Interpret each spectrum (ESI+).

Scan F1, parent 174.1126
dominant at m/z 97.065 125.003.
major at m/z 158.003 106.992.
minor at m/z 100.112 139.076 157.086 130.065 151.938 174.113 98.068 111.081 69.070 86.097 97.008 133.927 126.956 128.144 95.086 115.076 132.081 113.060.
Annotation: Composition C8H16NO3+; not identified further. A better scan would help confirm this. tR 1.3 min.

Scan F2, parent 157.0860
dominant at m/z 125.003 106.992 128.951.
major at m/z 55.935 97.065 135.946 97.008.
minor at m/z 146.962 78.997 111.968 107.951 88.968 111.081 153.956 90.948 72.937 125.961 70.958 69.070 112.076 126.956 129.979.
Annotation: Ion formula probably C8H13O3+. Some main peaks are unassigned, so the spectrum may be mixed. tR 1.3 min.

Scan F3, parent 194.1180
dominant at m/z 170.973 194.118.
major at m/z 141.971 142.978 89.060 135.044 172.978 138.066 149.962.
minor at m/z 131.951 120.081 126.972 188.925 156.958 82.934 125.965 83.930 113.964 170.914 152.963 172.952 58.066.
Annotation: Ion formula probably C11H16NO2+. A better scan would help confirm this. Some main peaks are unassigned, so the spectrum may be mixed. tR 1.3 min.

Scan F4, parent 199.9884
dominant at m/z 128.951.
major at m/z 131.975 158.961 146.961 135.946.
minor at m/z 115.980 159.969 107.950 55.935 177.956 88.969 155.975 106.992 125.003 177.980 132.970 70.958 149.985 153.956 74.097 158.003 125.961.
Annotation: Likely inorganic or metal-containing ion. tR 1.4 min.

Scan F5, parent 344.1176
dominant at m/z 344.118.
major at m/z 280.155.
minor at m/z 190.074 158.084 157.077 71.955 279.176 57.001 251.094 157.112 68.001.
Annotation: C16H18N5O2S+; most likely C16H17N5O2S as [M+H]+. No structure assigned. tR 1.4 min.
Peak formulas, by exact mass: m/z 68.001 C2N2O+• | m/z 157.077 C10H9N2+ | m/z 158.084 C10H10N2+• | m/z 190.074 C10H10N2O2+• | m/z 280.155 C16H18N5+ (loss of O2S) | m/z 344.118 C16H18N5O2S+ precursor

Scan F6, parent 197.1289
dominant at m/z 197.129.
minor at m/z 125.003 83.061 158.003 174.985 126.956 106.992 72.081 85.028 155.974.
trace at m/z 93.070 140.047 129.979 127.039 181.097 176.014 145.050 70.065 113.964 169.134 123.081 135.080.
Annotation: Neutral losses: CO to 169.134. By mass alone: 169.134 C9H17N2O+, 123.081 C8H11O+, 93.070 C7H9+, 85.028 C4H5O2+, 83.061 C4H7N2+, 72.081 C4H10N+, 70.065 C4H8N+. Often a marker: 70.065 (proline immonium); isomers are possible. tR 1.4 min.

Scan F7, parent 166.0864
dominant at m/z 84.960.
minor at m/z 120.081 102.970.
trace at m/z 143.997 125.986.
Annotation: Composition C9H12NO2+; not identified further. Some main peaks are unassigned, so the spectrum may be mixed. tR 1.4 min.

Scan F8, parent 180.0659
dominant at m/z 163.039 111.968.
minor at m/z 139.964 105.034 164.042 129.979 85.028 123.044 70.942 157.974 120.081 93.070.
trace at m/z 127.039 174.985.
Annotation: Composition C9H10NO3+; not identified further. A better scan would help confirm this. Some main peaks are unassigned, so the spectrum may be mixed. tR 1.4 min.

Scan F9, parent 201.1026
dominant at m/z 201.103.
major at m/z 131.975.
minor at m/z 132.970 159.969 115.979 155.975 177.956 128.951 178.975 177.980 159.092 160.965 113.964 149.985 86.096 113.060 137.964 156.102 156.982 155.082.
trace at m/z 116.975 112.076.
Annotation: Neutral losses: C2H2O to 159.092. By mass alone: 159.092 C10H11N2+. Often a marker: 159.092 (tryptophan immonium); isomers are possible. tR 1.4 min.

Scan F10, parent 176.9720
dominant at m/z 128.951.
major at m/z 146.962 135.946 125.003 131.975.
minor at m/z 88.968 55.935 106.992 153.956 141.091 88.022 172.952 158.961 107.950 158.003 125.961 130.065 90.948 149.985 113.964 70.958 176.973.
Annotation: Likely inorganic or metal-containing ion. tR 1.4 min.

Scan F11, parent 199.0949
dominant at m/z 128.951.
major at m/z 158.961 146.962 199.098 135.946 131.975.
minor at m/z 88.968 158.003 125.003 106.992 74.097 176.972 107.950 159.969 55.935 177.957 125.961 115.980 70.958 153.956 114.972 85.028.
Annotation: By mass alone: 85.028 C4H5O2+. tR 1.4 min.

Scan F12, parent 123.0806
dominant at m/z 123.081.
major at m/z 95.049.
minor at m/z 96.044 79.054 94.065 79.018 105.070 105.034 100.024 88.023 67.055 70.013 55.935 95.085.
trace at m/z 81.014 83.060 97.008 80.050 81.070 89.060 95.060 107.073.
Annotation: C8H11O+; most likely C8H10O as [M+H]+. No structure assigned. tR 1.5 min.

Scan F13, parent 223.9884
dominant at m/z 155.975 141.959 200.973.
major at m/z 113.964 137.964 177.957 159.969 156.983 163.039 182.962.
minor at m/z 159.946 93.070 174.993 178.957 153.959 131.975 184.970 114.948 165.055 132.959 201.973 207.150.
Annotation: Likely inorganic or metal-containing ion. tR 1.5 min.

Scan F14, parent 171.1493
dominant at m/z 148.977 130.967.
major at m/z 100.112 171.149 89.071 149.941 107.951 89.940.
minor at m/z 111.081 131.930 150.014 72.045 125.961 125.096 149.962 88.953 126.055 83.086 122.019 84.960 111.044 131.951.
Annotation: Ion formula probably C9H19N2O+. A better scan would help confirm this. Some main peaks are unassigned, so the spectrum may be mixed. tR 1.5 min.

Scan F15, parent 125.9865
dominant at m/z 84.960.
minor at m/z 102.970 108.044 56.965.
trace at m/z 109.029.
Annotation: Reads as calcium adduct ion (CaC3H4NO2+). tR 1.5 min.

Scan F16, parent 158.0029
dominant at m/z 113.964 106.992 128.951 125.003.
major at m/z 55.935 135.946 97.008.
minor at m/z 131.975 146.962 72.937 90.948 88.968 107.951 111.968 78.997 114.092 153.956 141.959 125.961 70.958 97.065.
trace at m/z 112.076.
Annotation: Likely inorganic or metal-containing ion. tR 1.5 min.

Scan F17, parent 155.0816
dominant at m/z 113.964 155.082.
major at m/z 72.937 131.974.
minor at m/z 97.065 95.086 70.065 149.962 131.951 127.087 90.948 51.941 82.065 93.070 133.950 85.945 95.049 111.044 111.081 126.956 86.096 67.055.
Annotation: C7H11N2O2+; most likely C7H10N2O2 as [M+H]+. No structure assigned. Some main peaks are unassigned, so the spectrum may be mixed. tR 1.5 min.

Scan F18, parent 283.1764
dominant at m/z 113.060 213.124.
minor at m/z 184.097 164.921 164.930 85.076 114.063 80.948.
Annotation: Ion formula probably C13H23N4O3+. tR 1.5 min.
Peak formulas, by exact mass: m/z 85.076 C4H9N2+ | m/z 113.060 C6H9O2+ | m/z 184.097 C9H14NO3+ (loss of C4H9N3) | m/z 213.124 C10H17N2O3+ (loss of C3H6N2)

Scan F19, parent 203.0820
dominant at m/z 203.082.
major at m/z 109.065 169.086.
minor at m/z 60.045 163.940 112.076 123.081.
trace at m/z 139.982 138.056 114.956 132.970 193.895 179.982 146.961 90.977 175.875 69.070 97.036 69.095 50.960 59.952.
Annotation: Ion formula probably C11H11N2O2+. tR 1.5 min.

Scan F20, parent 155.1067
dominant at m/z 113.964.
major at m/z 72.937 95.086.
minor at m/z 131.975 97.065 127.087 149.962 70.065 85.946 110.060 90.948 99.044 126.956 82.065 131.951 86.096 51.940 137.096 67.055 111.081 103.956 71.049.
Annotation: Neutral losses: C2H4O2 to 95.086. By mass alone: 137.096 C9H13O+, 127.087 C6H11N2O+, 111.081 C7H11O+, 95.086 C7H11+, 86.096 C5H12N+, 82.065 C5H8N+, 71.049 C4H7O+, 67.055 C5H7+. tR 1.6 min.

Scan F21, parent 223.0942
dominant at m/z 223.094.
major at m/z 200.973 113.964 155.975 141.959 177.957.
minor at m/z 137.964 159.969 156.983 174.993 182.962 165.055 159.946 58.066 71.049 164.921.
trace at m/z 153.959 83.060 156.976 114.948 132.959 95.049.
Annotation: Composition C10H16NaO4+; not identified further. This ion alone may not settle the call. Some main peaks are unassigned, so the spectrum may be mixed. tR 1.6 min.

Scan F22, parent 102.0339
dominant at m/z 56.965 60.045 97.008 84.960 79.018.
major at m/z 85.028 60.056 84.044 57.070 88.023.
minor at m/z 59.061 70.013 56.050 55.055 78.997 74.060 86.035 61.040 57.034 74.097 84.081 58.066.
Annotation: Not annotated. tR 1.6 min.

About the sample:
This injection: blank injection
Accession: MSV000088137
